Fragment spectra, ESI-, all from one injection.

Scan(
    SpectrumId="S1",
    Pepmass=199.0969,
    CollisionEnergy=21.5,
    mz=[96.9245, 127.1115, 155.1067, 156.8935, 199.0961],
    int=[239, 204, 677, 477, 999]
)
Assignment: Ion formula probably C10H15O4-. May be an in-source fragment. Retention time: 764 s.

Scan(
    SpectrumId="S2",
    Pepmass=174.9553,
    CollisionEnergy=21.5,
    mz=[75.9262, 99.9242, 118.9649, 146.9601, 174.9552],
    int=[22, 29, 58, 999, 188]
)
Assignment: Reads as inorganic or metal-containing ion. Retention time: 765 s.

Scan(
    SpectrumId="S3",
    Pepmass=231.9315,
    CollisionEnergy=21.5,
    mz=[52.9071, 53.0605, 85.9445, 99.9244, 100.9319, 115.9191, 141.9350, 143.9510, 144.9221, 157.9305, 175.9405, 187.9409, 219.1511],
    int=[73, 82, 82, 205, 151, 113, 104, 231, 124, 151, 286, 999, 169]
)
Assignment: Reads as inorganic or metal-containing ion. Retention time: 765 s.

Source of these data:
Source: Solanum lycopersicum
Acquired on: Thermo Q Exactive Plus Orbitrap
Study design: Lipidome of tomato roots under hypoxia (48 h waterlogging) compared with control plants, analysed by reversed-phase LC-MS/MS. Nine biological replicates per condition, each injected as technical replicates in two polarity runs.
Treatment: control (no waterlogging)
Extract: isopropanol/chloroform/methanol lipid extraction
Strain: Moneymaker
Material: roots
Method: C30 reversed phase, negative mode
Data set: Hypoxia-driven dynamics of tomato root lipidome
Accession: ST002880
